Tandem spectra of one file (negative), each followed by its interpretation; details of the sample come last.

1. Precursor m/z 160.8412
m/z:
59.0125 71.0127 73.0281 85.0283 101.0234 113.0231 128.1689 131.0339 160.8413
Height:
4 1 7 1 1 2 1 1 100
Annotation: Formula: undetermined. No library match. Retention time: 885 s. CE 30.

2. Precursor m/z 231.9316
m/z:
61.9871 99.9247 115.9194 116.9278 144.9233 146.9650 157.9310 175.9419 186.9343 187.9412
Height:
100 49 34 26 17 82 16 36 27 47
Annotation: Likely inorganic or metal-containing ion. Retention time: 888 s. CE 30.

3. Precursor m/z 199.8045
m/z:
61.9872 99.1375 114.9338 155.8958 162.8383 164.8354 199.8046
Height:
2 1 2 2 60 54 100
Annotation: Likely inorganic or metal-containing ion. This scan alone may not settle the call. Retention time: 884 s. CE 30.

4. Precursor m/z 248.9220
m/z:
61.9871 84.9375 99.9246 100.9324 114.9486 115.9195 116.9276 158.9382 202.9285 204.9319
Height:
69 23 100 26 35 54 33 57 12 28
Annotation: Likely inorganic or metal-containing ion. Retention time: 884 s. CE 30.

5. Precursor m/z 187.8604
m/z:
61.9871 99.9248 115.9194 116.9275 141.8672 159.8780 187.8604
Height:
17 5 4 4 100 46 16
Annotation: Likely inorganic or metal-containing ion. Retention time: 883 s. CE 30.

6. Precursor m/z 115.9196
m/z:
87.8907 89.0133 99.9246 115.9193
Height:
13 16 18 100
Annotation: Likely inorganic or metal-containing ion. This scan alone may not settle the call. Retention time: 890 s. CE 30.

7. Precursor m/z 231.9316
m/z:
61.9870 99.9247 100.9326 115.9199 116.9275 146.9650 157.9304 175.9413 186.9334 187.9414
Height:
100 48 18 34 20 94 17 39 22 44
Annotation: Likely inorganic or metal-containing ion. Retention time: 880 s. CE 30.

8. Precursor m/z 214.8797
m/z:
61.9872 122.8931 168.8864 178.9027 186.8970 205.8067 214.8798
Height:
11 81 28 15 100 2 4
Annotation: Likely inorganic or metal-containing ion. Retention time: 893 s. CE 30.

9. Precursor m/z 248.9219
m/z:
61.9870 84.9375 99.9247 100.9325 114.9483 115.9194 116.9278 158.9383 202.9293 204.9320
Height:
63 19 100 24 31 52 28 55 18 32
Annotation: Likely inorganic or metal-containing ion. Retention time: 880 s. CE 30.

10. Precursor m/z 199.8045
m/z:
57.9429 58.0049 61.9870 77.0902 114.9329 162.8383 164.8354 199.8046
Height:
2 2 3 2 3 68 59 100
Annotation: Likely inorganic or metal-containing ion. This scan alone may not settle the call. Retention time: 888 s. CE 30.

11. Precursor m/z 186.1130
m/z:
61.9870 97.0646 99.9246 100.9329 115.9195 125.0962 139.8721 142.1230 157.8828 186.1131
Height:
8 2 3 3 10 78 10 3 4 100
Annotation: [M-H]- of C9H17NO3; best candidate, uncertain: 9-amino-9-oxononanoic acid, NC(=O)CCCCCCCC(=O)O. Retention time: 888 s. CE 30.
Possible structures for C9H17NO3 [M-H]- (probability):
9-amino-9-oxononanoic acid, NC(=O)CCCCCCCC(=O)O: 59%
3-(2-amino-2-oxoethyl)-5-methylhexanoic acid, CC(C)CC(CC(N)=O)CC(=O)O: 4%
none of these: 37%
Peaks:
125.0962 C8H13O-
186.1131 C9H16NO3- (precursor)

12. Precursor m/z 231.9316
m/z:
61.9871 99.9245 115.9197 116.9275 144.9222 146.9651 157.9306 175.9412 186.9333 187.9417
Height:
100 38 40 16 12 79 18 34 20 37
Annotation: Likely inorganic or metal-containing ion. Retention time: 892 s. CE 30.

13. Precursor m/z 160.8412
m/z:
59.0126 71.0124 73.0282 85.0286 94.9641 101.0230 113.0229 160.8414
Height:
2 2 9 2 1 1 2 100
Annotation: Formula: undetermined. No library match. Retention time: 888 s. CE 30.

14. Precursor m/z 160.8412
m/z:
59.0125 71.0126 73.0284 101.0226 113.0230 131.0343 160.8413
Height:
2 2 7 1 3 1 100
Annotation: Formula: undetermined. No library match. Retention time: 882 s. CE 30.

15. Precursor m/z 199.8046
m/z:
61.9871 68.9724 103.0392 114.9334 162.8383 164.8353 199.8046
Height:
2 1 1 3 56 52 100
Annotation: Likely inorganic or metal-containing ion. This scan alone may not settle the call. Retention time: 891 s. CE 30.

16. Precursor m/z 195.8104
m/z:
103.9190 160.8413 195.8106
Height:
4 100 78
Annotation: Likely inorganic or metal-containing ion. This scan alone may not settle the call. Retention time: 883 s. CE 30.

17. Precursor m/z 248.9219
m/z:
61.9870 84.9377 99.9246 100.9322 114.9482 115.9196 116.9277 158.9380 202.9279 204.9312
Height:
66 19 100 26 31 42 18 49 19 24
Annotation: Likely inorganic or metal-containing ion. Retention time: 891 s. CE 30.

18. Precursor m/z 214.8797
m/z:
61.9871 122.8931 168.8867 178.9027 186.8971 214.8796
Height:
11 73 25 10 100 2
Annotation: Likely inorganic or metal-containing ion. Retention time: 881 s. CE 30.

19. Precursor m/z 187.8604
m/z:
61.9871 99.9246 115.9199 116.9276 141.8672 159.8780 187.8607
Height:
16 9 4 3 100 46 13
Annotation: Likely inorganic or metal-containing ion. Retention time: 893 s. CE 30.

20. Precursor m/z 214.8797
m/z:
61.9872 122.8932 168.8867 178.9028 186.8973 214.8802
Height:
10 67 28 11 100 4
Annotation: Likely inorganic or metal-containing ion. Retention time: 885 s. CE 30.

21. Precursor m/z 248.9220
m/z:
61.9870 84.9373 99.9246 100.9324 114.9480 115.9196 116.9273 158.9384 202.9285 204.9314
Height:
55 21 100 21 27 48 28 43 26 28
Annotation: Likely inorganic or metal-containing ion. Retention time: 887 s. CE 30.

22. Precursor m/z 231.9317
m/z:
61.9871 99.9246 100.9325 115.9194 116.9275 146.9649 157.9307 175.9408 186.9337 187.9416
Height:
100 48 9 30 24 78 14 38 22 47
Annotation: Likely inorganic or metal-containing ion. Retention time: 884 s. CE 30.

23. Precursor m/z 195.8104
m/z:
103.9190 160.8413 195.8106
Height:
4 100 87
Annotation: Likely inorganic or metal-containing ion. This scan alone may not settle the call. Retention time: 886 s. CE 30.

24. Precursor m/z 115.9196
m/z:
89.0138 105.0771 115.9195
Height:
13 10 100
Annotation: Likely inorganic or metal-containing ion. This scan alone may not settle the call. Retention time: 883 s. CE 30.

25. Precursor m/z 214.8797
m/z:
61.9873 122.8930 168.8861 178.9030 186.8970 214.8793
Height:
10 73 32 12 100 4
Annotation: Likely inorganic or metal-containing ion. Retention time: 889 s. CE 30.

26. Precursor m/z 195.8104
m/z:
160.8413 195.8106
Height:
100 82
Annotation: Likely inorganic or metal-containing ion. This scan alone may not settle the call. Retention time: 894 s. CE 30.

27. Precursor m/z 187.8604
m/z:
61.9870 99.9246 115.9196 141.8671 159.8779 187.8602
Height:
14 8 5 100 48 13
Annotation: Likely inorganic or metal-containing ion. Retention time: 890 s. CE 30.

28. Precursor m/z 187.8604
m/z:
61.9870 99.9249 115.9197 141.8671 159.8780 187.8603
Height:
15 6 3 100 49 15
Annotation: Likely inorganic or metal-containing ion. Retention time: 886 s. CE 30.

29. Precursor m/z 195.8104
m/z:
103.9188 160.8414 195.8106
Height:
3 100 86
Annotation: Likely inorganic or metal-containing ion. This scan alone may not settle the call. Retention time: 890 s. CE 30.

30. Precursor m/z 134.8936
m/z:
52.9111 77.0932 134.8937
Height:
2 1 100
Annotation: Likely inorganic or metal-containing ion. This scan alone may not settle the call. Retention time: 889 s. CE 30.

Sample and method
Source: Arabidopsis thaliana
Mass spectrometer: Thermo Q Exactive HF hybrid Orbitrap
Preparation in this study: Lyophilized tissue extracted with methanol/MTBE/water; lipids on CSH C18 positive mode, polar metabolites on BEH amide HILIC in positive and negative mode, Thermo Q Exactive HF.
Material: plant tissue
Method: HILIC amide, negative mode
Dataset: Arabidopsis Nit1 knockout metabolomics
Accession: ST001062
